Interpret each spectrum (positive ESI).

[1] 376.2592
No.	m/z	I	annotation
1	57.070	125	C4H9+ (*C(C)(C)C)
2	125.071	5
3	126.055	5
4	209.129	70	C11H17N2O2+ loss of C10H17NO
5	210.113	10	C11H16NO3+ loss of C10H18N2
6	218.129	26	C12H16N3O+ loss of C9H18O2
7	219.114	10	C12H15N2O2+ loss of C9H19NO
8	275.175	35	C16H23N2O2+ (*c1cc(NC(=O)C(C)(C)C)cc(NC(=O)C(C)(C)C)c1)
9	292.202	66	C16H26N3O2+ (*Nc1cc(NC(=O)C(C)(C)C)cc(NC(=O)C(C)(C)C)c1)
10	293.185	80	C16H25N2O3+ loss of C5H9N
11	302.186	145	C17H24N3O2+ loss of C4H10O
12	303.191	9
13	358.248	19	C21H32N3O2+ loss of H2O
14	376.260	999	C21H34N3O3+ (precursor)
Interpretation: Likely CC(C)(C)C(=O)Nc1cc(NC(=O)C(C)(C)C)cc(NC(=O)C(C)(C)C)c1 (C21H33N3O3, [M+H]+). Likely class: Benzene and substituted derivatives. Confidence 0.75. Eluted at 5.2 min.
Ranked candidates for C21H33N3O3 [M+H]+: CC(C)(C)C(=O)Nc1cc(NC(=O)C(C)(C)C)cc(NC(=O)C(C)(C)C)c1, p=0.75 | other, p=0.25

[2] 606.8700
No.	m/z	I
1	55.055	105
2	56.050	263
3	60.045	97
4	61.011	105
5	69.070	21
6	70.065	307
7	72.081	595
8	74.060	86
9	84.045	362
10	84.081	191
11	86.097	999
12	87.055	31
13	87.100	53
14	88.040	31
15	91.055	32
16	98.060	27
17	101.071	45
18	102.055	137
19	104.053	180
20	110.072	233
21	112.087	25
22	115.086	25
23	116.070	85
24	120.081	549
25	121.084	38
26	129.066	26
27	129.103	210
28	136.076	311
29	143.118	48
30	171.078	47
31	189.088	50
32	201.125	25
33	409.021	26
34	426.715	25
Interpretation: Fragments with one fitting formula: 120.081 C8H10N+, 116.070 C5H10NO2+, 102.055 C4H8NO2+, 86.097 C5H12N+, 84.081 C5H10N+, 84.045 C4H6NO+, 74.060 C3H8NO+, 72.081 C4H10N+, 70.065 C4H8N+, 60.045 C2H6NO+, 56.050 C3H6N+, 55.055 C4H7+. Eluted at 5.2 min.

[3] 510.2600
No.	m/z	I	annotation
1	53.942	14
2	61.929	17
3	70.065	31	C4H8N+
4	86.097	44	C5H12N+
5	130.173	19
6	138.053	203	C5H9NNaO2+
7	176.973	21
8	184.073	25	C10H11NNaO+
9	254.115	90	C14H17NNaO2+
10	282.111	28	C15H17NNaO3+
11	300.121	167
12	367.199	102	C20H28N2NaO3+ loss of C6H9NO3
13	413.206	328
14	510.258	999	C26H37N3NaO6+ (precursor)
Interpretation: C26H37N3NaO6+; most likely C26H37N3O6 as [M+Na]+. No structure assigned. Confidence 0.78. Eluted at 5.2 min.

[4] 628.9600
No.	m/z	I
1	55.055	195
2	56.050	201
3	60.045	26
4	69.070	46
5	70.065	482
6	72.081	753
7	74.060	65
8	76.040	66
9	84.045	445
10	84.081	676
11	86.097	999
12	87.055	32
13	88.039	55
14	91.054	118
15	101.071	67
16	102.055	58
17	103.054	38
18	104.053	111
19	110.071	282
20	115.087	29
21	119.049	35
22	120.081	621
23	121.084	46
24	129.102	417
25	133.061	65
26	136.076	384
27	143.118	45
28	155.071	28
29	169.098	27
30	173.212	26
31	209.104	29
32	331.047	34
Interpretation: Fragments with one fitting formula: 120.081 C8H10N+, 110.071 C5H8N3+, 102.055 C4H8NO2+, 101.071 C4H9N2O+, 91.054 C7H7+, 88.039 C3H6NO2+, 86.097 C5H12N+, 84.081 C5H10N+, 84.045 C4H6NO+, 76.040 C2H6NO2+, 74.060 C3H8NO+, 72.081 C4H10N+, 70.065 C4H8N+, 56.050 C3H6N+, 55.055 C4H7+. Eluted at 4.9 min.

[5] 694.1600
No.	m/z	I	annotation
1	55.055	51	C4H7+
2	56.050	74	C3H6N+
3	60.045	27
4	69.070	57	C5H9+
5	70.065	199	C4H8N+
6	72.081	323	C4H10N+
7	74.060	29
8	84.045	289	C4H6NO+
9	84.081	167	C5H10N+
10	86.097	999	C5H12N+
11	87.100	34
12	91.054	32
13	101.071	102
14	102.055	142	C4H8NO2+
15	104.053	33
16	110.071	144
17	112.087	29
18	116.071	25
19	119.049	27
20	120.081	402	C8H10N+
21	121.084	58
22	129.102	117
23	136.076	251	C8H10NO+
24	143.118	55
25	183.112	23
Interpretation: Best ion formula, uncertain: C25H37KNO19+. This ion alone may not settle the call. Confidence 0.73. Eluted at 5.2 min.

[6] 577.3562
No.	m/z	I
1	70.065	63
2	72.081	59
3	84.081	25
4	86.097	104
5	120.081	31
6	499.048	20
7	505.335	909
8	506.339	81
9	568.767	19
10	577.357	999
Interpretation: Fragments with one fitting formula: 86.097 C5H12N+, 72.081 C4H10N+, 70.065 C4H8N+. Eluted at 4.9 min.

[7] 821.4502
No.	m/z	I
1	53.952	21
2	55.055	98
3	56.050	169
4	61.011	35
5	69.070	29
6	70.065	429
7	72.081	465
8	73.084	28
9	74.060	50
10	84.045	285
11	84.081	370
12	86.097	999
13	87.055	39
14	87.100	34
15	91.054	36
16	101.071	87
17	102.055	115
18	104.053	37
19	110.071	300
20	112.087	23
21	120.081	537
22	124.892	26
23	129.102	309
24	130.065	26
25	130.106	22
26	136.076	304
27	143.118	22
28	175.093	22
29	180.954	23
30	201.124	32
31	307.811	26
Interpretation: Fragments with one fitting formula: 136.076 C8H10NO+, 120.081 C8H10N+, 110.071 C5H8N3+, 102.055 C4H8NO2+, 101.071 C4H9N2O+, 86.097 C5H12N+, 84.081 C5H10N+, 84.045 C4H6NO+, 74.060 C3H8NO+, 72.081 C4H10N+, 70.065 C4H8N+, 56.050 C3H6N+, 55.055 C4H7+. Eluted at 5.3 min.

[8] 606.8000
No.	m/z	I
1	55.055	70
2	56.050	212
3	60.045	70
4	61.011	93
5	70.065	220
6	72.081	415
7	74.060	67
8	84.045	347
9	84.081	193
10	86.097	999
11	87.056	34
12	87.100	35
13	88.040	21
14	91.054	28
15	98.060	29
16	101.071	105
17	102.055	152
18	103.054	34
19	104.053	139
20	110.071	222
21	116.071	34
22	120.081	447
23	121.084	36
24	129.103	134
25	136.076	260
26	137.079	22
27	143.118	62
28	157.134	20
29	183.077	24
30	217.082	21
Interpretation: Fragments with one fitting formula: 143.118 C7H15N2O+, 136.076 C8H10NO+, 120.081 C8H10N+, 110.071 C5H8N3+, 102.055 C4H8NO2+, 101.071 C4H9N2O+, 86.097 C5H12N+, 84.081 C5H10N+, 84.045 C4H6NO+, 74.060 C3H8NO+, 72.081 C4H10N+, 70.065 C4H8N+, 60.045 C2H6NO+, 56.050 C3H6N+, 55.055 C4H7+. Eluted at 5.2 min.

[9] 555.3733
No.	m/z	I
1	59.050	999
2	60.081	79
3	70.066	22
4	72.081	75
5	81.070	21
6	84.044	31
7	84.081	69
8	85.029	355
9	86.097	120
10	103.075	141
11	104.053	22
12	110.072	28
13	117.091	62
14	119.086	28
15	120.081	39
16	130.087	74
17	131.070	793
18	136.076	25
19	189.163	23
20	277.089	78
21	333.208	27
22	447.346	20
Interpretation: Fragments with one fitting formula: 131.070 C6H11O3+, 130.087 C6H12NO2+, 86.097 C5H12N+, 85.029 C4H5O2+, 84.081 C5H10N+, 72.081 C4H10N+, 60.081 C3H10N+, 59.050 C3H7O+. Eluted at 4.9 min.

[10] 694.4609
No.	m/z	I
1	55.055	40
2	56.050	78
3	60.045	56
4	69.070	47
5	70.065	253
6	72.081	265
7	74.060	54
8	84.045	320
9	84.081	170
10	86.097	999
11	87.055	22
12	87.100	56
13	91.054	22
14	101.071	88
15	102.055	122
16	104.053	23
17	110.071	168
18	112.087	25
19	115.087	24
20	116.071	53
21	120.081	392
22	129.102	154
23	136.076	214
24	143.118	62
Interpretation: Fragments with one fitting formula: 136.076 C8H10NO+, 120.081 C8H10N+, 116.071 C5H10NO2+, 110.071 C5H8N3+, 102.055 C4H8NO2+, 101.071 C4H9N2O+, 86.097 C5H12N+, 84.081 C5H10N+, 84.045 C4H6NO+, 74.060 C3H8NO+, 72.081 C4H10N+, 70.065 C4H8N+, 60.045 C2H6NO+, 56.050 C3H6N+. Eluted at 5.1 min.

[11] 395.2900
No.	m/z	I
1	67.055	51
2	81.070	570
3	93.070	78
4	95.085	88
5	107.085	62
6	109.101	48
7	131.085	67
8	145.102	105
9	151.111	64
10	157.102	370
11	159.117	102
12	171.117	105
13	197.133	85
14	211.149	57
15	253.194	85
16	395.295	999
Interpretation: Fragments with one fitting formula: 171.117 C13H15+, 159.117 C12H15+, 157.102 C12H13+, 145.102 C11H13+, 131.085 C10H11+, 109.101 C8H13+, 107.085 C8H11+, 95.085 C7H11+, 93.070 C7H9+, 81.070 C6H9+, 67.055 C5H7+. Eluted at 5.0 min.

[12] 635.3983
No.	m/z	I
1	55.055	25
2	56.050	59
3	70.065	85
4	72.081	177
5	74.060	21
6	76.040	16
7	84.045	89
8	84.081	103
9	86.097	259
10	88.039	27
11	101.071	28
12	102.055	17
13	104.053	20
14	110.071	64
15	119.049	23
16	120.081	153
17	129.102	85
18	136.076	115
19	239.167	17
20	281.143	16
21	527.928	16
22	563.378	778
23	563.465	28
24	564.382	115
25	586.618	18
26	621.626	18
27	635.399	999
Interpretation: Fragments with one fitting formula: 120.081 C8H10N+, 86.097 C5H12N+, 84.081 C5H10N+, 84.045 C4H6NO+, 72.081 C4H10N+, 70.065 C4H8N+, 56.050 C3H6N+. Eluted at 5.3 min.

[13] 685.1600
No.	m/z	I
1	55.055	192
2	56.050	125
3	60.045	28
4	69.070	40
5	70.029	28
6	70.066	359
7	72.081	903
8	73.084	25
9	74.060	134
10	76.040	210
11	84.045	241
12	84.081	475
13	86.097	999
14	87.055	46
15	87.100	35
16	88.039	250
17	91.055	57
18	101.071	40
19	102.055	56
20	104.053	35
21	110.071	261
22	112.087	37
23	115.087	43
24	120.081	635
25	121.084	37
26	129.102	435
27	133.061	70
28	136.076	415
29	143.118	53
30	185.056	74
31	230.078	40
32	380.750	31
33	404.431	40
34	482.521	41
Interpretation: Fragments with one fitting formula: 143.118 C7H15N2O+, 120.081 C8H10N+, 102.055 C4H8NO2+, 91.055 C7H7+, 88.039 C3H6NO2+, 86.097 C5H12N+, 84.081 C5H10N+, 84.045 C4H6NO+, 76.040 C2H6NO2+, 74.060 C3H8NO+, 72.081 C4H10N+, 70.066 C4H8N+, 56.050 C3H6N+, 55.055 C4H7+. Formula candidates: C23H34N4O18P+, score 0.13. Eluted at 5.2 min.

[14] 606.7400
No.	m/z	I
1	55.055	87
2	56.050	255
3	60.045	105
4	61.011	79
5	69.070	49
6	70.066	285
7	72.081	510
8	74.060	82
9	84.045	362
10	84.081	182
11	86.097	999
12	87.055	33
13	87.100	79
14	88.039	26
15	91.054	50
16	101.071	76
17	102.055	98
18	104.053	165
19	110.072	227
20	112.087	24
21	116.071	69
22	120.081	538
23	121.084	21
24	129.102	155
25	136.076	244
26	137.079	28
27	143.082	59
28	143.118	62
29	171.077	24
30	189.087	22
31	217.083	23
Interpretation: Fragments with one fitting formula: 143.118 C7H15N2O+, 143.082 C6H11N2O2+, 120.081 C8H10N+, 116.071 C5H10NO2+, 102.055 C4H8NO2+, 101.071 C4H9N2O+, 91.054 C7H7+, 86.097 C5H12N+, 84.081 C5H10N+, 84.045 C4H6NO+, 74.060 C3H8NO+, 72.081 C4H10N+, 70.066 C4H8N+, 60.045 C2H6NO+, 56.050 C3H6N+, 55.055 C4H7+. Eluted at 5.1 min.

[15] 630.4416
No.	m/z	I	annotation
1	59.050	951	C3H7O+
2	70.065	43
3	72.081	97
4	84.045	57
5	84.081	87
6	86.097	118
7	103.075	148	C5H11O2+
8	110.071	46
9	117.091	91	C6H13O2+
10	120.081	63
11	129.102	54
12	131.070	999	C6H11O3+
13	136.076	51
14	189.112	43	C9H17O4+
Interpretation: Best ion formula, uncertain: C30H64NO12+. Confidence 0.57. Eluted at 5.3 min.
Ranked candidates for C30H60O12 [M+NH4]+: CC(O)COC(C)COC(C)COC(C)COC(C)COC(C)COC(C)COC(C)COC(C)COC(C)C(=O)O (in silico), p=0.07 | CC(O)COC(C)COC(C)COC(C)COC(C)COC(C)COC(C)COC(C)COC(C)COCCC(=O)O, p=0.04 | other, p=0.89

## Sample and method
Organism: Mus musculus
Mass spectrometer: Q Exactive
Study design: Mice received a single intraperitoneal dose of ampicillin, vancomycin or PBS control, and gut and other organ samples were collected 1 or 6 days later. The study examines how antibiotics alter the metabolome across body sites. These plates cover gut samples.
Extract: methanol-water (1:1)
Material: caecum
Method: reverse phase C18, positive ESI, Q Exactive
Data set: ABX 3D Mouse Plates 1-16
